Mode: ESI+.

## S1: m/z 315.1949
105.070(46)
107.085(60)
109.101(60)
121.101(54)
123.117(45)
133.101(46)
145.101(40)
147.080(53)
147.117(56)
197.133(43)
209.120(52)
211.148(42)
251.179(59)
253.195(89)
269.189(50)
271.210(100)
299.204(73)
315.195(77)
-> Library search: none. Formula: undetermined. Mass differences fit CH2O2 to 269.189, CH2O2 + H2O to 251.179. Small ions: 147.117 C11H15+, 145.101 C11H13+, 133.101 C10H13+, 123.117 C9H15+, 121.101 C9H13+, 109.101 C8H13+, 107.085 C8H11+, 105.070 C8H9+. Elutes at 222 s.

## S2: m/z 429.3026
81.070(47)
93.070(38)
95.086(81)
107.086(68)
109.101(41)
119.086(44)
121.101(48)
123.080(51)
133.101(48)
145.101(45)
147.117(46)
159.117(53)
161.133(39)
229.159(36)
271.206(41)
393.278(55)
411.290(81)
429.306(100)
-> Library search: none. Ranked ion formulas (unconfirmed): C27H41O4+ (96% of fragment height). Under C27H41O4+: fragment formulas: 411.290 C27H39O3+, 393.278 C27H37O2+, 271.206 C19H27O+, 229.159 C16H21O+, 161.133 C12H17+, 159.117 C12H15+, 147.117 C11H15+, 145.101 C11H13+, 133.101 C10H13+, 123.080 C8H11O+, 121.101 C9H13+, 119.086 C9H11+, 109.101 C8H13+, 107.086 C8H11+, 95.086 C7H11+, 93.070 C7H9+, 81.070 C6H9+. Elutes at 228 s.

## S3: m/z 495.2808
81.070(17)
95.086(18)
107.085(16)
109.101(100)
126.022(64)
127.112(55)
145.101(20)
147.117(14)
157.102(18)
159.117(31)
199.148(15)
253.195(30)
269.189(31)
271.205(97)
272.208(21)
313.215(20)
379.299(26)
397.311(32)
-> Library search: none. Formula: undetermined. Small ions: 159.117 C12H15+, 157.102 C12H13+, 147.117 C11H15+, 145.101 C11H13+, 109.101 C8H13+, 107.085 C8H11+, 95.086 C7H11+, 81.070 C6H9+. Elutes at 234 s.

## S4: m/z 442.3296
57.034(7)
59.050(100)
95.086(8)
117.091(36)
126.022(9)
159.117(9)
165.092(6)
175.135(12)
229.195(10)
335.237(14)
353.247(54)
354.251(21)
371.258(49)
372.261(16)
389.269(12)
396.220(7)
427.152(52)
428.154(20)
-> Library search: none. Formula: undetermined. Small ions: 159.117 C12H15+, 95.086 C7H11+, 59.050 C3H7O+, 57.034 C3H5O+. Elutes at 222 s.

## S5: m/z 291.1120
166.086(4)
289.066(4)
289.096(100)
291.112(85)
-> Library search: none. Ranked ion formulas (unconfirmed): C18H15N2O2+ (68% of fragment height). Top candidate: [M+H]+ of C18H14N2O2. Elutes at 234 s.

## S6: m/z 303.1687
124.076(22) [C7H10NO+]
138.092(4)
164.070(3)
180.102(100) [C10H14NO2+]
181.105(11)
303.173(4) [C17H23N2O3+ (precursor)]
-> Ion formula probably C17H23N2O3+. (p = 0.53). Elutes at 221 s.

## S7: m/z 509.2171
81.070(8) [C6H9+]
85.066(4) [C5H9O+]
93.071(4)
95.086(7) [C7H11+]
100.077(6)
107.087(5)
109.101(9) [C8H13+]
121.103(5)
126.022(11)
135.119(4)
145.103(5)
159.119(4)
180.105(5)
411.251(100) [C24H36NaO4+ (H2O4S lost)]
412.254(25)
413.263(9)
429.261(52) [C24H38NaO5+ (SO3 lost)]
430.265(15)
-> Likely formula C24H38O8S ([M+Na]+, ion C24H38NaO8S+). A better scan would help confirm this. (p = 0.87). Elutes at 228 s.

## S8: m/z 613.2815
126.022(47) [C2H8NO3S+]
159.117(8) [C12H15+]
180.102(41) [C10H14NO2+]
181.105(12)
199.148(8) [C15H19+]
208.064(16) [C7H14NO4S+]
209.132(18)
213.164(10) [C16H21+]
227.143(17) [C16H19O+]
227.178(8) [C17H23+]
319.241(26)
337.252(52)
338.255(15)
462.267(100) [C22H40NO9+]
463.271(33)
480.278(33)
481.281(11)
498.289(18) [C23H48NO6S2+]
-> Tentatively 3-Sulfocholyltaurine, CC(CCC(=O)NCCS(=O)(=O)O)C1CCC2C3C(O)CC4CC(OS(=O)(=O)O)CCC4(C)C3CC(O)C12C or a related isomer (C26H45NO10S2, [M+NH4]+). Class: Steroids and steroid derivatives. (p = 0.52). Elutes at 226 s.
Structure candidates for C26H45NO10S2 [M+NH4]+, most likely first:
  3-Sulfocholyltaurine, CC(CCC(=O)NCCS(=O)(=O)O)C1CCC2C3C(O)CC4CC(OS(=O)(=O)O)CCC4(C)C3CC(O)C12C, p=0.28
  CC(CCC(=O)NCCS(=O)(=O)O)C1CCC2C3C(OS(=O)(=O)O)CC4CC(O)CCC4(C)C3CC(O)C12C, p=0.14
  CC(CCC(=O)NCCS(=O)(=O)O)C1CCC2C3C(O)CC4CC(O)CCC4(C)C3CC(OS(=O)(=O)O)C12C (in silico), p=0.03
  not listed, p=0.55

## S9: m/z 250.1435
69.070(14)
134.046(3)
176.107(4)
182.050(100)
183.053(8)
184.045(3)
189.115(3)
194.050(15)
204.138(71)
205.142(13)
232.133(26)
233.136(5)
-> Composition C14H20NO3+; not identified further. Elutes at 223 s.

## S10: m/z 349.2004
81.070(33) [C6H9+]
95.086(36) [C7H11+]
107.086(31) [C8H11+]
126.022(92)
147.117(30) [C11H15+]
159.119(32)
161.132(40) [C12H17+]
166.086(83)
171.117(35) [C13H15+]
180.104(41)
257.190(100) [C18H25O+ (C2H4O4 lost)]
267.214(29)
285.189(37)
303.197(26) [C19H27O3+ (CH2O2 lost)]
313.220(71)
331.195(94)
331.232(69)
332.197(42)
-> Likely formula C20H28O5 ([M+H]+, ion C20H29O5+). (p = 0.86). Elutes at 225 s.

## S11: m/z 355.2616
81.070(34) [C6H9+]
93.070(20) [C7H9+]
95.086(19) [C7H11+]
105.070(22) [C8H9+]
107.085(22) [C8H11+]
109.101(18) [C8H13+]
119.086(17) [C9H11+]
121.103(18)
131.086(15) [C10H11+]
133.101(19) [C10H13+]
140.143(21)
145.101(24) [C11H13+]
147.117(19) [C11H15+]
159.117(25) [C12H15+]
177.130(17)
213.164(25) [C16H21+]
294.242(26)
355.263(100) [C24H35O2+ (precursor)]
-> Tentatively CC(CCC(=O)O)C1CCC2C3CC(=O)C4CC(O)CCC4(C)C3CCC12C or a related isomer (C24H38O4, [M+H-2H2O]+). Class: Steroids and steroid derivatives. (p = 0.58). Elutes at 220 s.

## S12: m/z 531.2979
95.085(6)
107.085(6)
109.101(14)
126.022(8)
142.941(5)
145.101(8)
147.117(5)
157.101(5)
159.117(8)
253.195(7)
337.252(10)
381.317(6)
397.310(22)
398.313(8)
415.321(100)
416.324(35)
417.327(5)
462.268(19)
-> Likely formula C27H46O8S ([M+H]+, ion C27H47O8S+). Elutes at 231 s.

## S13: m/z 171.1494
55.055(6) [C4H7+]
72.045(54) [C3H6NO+ (C6H13N lost)]
83.086(16) [C6H11+ (C3H8N2O lost)]
89.071(89) [C3H9N2O+ (C6H10 lost)]
122.019(22)
125.962(4)
130.968(5)
132.006(9)
148.977(17)
150.014(34)
171.149(100) [C9H19N2O+ (precursor)]
-> Tentatively 3-Cyclohexyl-1,1-dimethylurea, CN(C)C(=O)NC1CCCCC1 (C9H18N2O, [M+H]+). Class: Organic carbonic acids and derivatives. (p = 0.63). Elutes at 227 s.
Structure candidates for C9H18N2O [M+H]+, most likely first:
  3-Cyclohexyl-1,1-dimethylurea, CN(C)C(=O)NC1CCCCC1, p=0.63
  not listed, p=0.37

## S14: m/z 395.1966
120.081(7) [C8H10N+]
124.076(15) [C7H10NO+]
198.091(4)
212.107(6) [C14H14NO+]
226.122(9) [C15H16NO+]
270.112(5) [C16H16NO3+]
271.120(100) [C16H17NO3+•]
272.126(79) [C16H18NO3+]
273.130(13)
395.196(44) [C23H27N2O4+ (precursor)]
-> Ion formula probably C23H27N2O4+. (p = 0.81). Elutes at 227 s.

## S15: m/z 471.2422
81.070(43) [C6H9+]
93.070(29) [C7H9+]
95.086(44) [C7H11+]
107.085(37) [C8H11+]
109.101(42) [C8H13+]
119.086(29) [C9H11+]
121.101(45) [C9H13+]
133.101(38) [C10H13+]
145.101(41) [C11H13+]
147.117(34) [C11H15+]
159.117(36) [C12H15+]
161.132(36) [C12H17+]
180.105(27)
301.154(76)
302.157(27)
337.252(29)
355.263(100)
357.277(31)
-> Ion formula probably C24H39O7S+. Class: Steroids and steroid derivatives. (p = 0.74). Elutes at 229 s.

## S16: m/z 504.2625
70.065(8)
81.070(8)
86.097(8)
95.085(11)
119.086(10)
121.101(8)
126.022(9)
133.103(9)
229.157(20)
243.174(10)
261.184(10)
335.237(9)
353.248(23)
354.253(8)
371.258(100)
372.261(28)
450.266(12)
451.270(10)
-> Composition C24H42NO8S+; not identified further. Elutes at 220 s.

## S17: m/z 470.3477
81.070(16) [C6H9+]
95.085(17) [C7H11+]
102.091(13)
107.087(15) [C8H11+]
109.101(14) [C8H13+]
119.086(10) [C9H11+]
121.101(14) [C9H13+]
123.117(10) [C9H15+]
133.102(13) [C10H13+]
145.102(10) [C11H13+]
147.117(10) [C11H15+]
159.117(13) [C12H15+]
210.044(15)
353.247(100) [C24H33O2+]
354.251(33)
355.260(10)
371.258(79) [C24H35O3+ (C2H13NO3 lost)]
372.261(27)
-> Ion formula probably C26H48NO6+. (p = 0.59). Elutes at 234 s.
Structure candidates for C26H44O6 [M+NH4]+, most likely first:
  COC1(OC)CCC2(C)C(CC(O)C3C2CC(O)C2(C)C(C(C)CCC(=O)O)CCC32)C1 (in silico), p=0.12
  not listed, p=0.88

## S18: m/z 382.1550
182.050(62) [C6H8N5S+]
183.053(5)
194.050(31) [C7H8N5S+]
195.053(3)
250.112(100) [C11H16N5S+ from *n1cnc2c(NCC=C(C)C)nc(SC)nc21]
251.114(14)
252.106(4) [C13H18NO2S+]
283.168(3)
301.179(4)
331.226(4)
347.184(4)
382.154(43) [C16H24N5O4S+ (precursor)]
-> Likely CSc1nc(NCC=C(C)C)c2ncn(C3OC(CO)C(O)C3O)c2n1 (C16H23N5O4S, [M+H]+). Class: Purine nucleosides. (p = 0.74). Elutes at 228 s.
Structure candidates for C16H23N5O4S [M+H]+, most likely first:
  CSc1nc(NCC=C(C)C)c2ncn(C3OC(CO)C(O)C3O)c2n1, p=0.74
  not listed, p=0.26

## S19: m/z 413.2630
81.070(10) [C6H9+]
93.071(5) [C7H9+]
95.085(9) [C7H11+]
107.086(8) [C8H11+]
109.101(16) [C8H13+]
119.086(5) [C9H11+]
121.102(6) [C9H13+]
145.101(9) [C11H13+]
147.117(5) [C11H15+]
157.101(8) [C12H13+]
159.119(11)
171.119(5)
173.135(6)
253.195(6) [C19H25+]
271.206(6) [C19H27O+]
379.300(10)
397.310(41)
413.266(100) [C24H38NaO4+ (precursor)]
-> Likely formula C24H38O4 ([M+Na]+, ion C24H38NaO4+). Class: Steroids and steroid derivatives. (p = 0.85). Elutes at 233 s.
Structure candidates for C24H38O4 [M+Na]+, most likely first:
  Apocholic acid, CC(CCC(=O)O)C1CCC2=C3CCC4CC(O)CCC4(C)C3CC(O)C21C, p=0.18
  CC(CCC(=O)O)C1CCC2C3CC(=O)C4CC(O)CCC4(C)C3CCC12C, p=0.10
  3a,7k-chenodeoxy-cholic-acid, CC(CCC(=O)O)C1CCC2C3C(=O)CC4CC(O)CCC4(C)C3CCC12C, p=0.08
  3beta-Hydroxy-11-oxo-5beta-cholan-24-oic Acid, CC(CCC(=O)O)C1CCC2C3CCC4CC(O)CCC4(C)C3C(=O)CC12C, p=0.03
  not listed, p=0.61

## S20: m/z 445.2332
87.055(28) [C3H7N2O+]
88.039(30) [C3H6NO2+]
95.085(10) [C7H11+]
121.101(10) [C9H13+]
131.086(26) [C10H11+]
133.061(61) [C4H9N2O3+]
133.101(21) [C10H13+]
157.103(13)
239.179(19) [C18H23+]
285.184(100) [C19H25O2+]
286.187(26)
300.122(15) [C17H18NO4+]
340.191(22) [C21H26NO3+]
399.229(14) [C23H31N2O4+ (CH2O2 lost)]
400.220(39)
401.215(12)
428.206(11) [C24H30NO6+ (NH3 lost)]
429.300(10)
-> Likely formula C24H32N2O6 ([M+H]+, ion C24H33N2O6+). (p = 0.74). Elutes at 231 s.

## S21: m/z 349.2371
81.070(57) [C6H9+]
95.085(30) [C7H11+]
109.102(36)
126.022(64)
133.101(31) [C10H13+]
147.117(48) [C11H15+]
149.133(44) [C11H17+]
159.117(32) [C12H15+]
161.132(53) [C12H17+]
175.148(33) [C13H19+]
180.105(39)
257.129(46)
285.123(78)
285.189(40)
313.215(87) [C21H29O2+ (2 H2O lost)]
317.149(30)
331.225(100) [C21H31O3+ (H2O lost)]
332.235(33) [C21H32O3+•]
-> Likely formula C21H32O4 ([M+H]+, ion C21H33O4+). (p = 0.72). Elutes at 221 s.
Structure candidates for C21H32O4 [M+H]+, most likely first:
  Alfadolone, CC12CC(=O)C3C(CCC4CC(O)CCC43C)C1CCC2C(=O)CO, p=0.39
  CC(=O)C1(O)CCC2C3CCC4CC(O)CCC4(C)C3C(=O)CC21C, p=0.10
  not listed, p=0.51

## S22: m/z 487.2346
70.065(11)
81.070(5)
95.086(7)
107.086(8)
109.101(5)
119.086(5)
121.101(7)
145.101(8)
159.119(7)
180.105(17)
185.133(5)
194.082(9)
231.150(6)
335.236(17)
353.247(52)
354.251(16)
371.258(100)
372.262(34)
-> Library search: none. Formula: undetermined. Small ions: 145.101 C11H13+, 121.101 C9H13+, 119.086 C9H11+, 109.101 C8H13+, 107.086 C8H11+, 95.086 C7H11+, 70.065 C4H8N+. Elutes at 227 s.

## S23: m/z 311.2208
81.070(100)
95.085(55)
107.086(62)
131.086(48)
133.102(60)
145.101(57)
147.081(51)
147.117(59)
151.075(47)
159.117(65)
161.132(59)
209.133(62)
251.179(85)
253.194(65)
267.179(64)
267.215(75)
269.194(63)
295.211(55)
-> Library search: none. Formula: undetermined. Small ions: 161.132 C12H17+, 147.117 C11H15+, 133.102 C10H13+, 107.086 C8H11+, 95.085 C7H11+, 81.070 C6H9+. Elutes at 222 s.

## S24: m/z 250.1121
69.070(14) [C5H9+]
134.046(4)
176.107(4)
182.050(100) [C6H8N5S+ (C5H8 lost)]
183.053(8)
184.045(3)
194.050(17) [C7H8N5S+ (C4H8 lost)]
204.138(43) [C11H16N4+•]
205.142(7)
232.133(17)
250.112(52) [C11H16N5S+ (precursor)]
-> Tentatively N-(3-methylbut-2-enyl)-2-methylsulfanyl-7H-purin-6-amine, CSc1nc(NCC=C(C)C)c2[nH]cnc2n1 (C11H15N5S, [M+H]+). (p = 0.69). Elutes at 223 s.
Structure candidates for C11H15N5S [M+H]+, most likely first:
  N-(3-methylbut-2-enyl)-2-methylsulfanyl-7H-purin-6-amine, CSc1nc(NCC=C(C)C)c2[nH]cnc2n1, p=0.69
  not listed, p=0.31

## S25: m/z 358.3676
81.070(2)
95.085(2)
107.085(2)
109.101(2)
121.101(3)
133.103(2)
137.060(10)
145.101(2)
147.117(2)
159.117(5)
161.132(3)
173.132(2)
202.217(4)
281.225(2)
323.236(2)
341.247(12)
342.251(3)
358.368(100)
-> Ion formula probably C22H48NO2+. A better scan would help confirm this. Elutes at 222 s.

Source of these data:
Organism or sample type: Mus musculus
Mass spectrometer: Q-Exactive
Preparation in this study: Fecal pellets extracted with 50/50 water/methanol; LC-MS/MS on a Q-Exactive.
Sample: latitude and longitude as deposited: 32.84 N, 117.26 W; cage: 2; dose: 8 weeks; treatment: intermittent hypoxia (IHH); medium: high-fat diet; genotype: LDLR knockout; time: collection 3; material: feces; extract: 50/50 water/methanol; setting: In chamber
Data set: Mouse Fecal Metabolites
Tags: Mouse, Fecal, Feces
MassIVE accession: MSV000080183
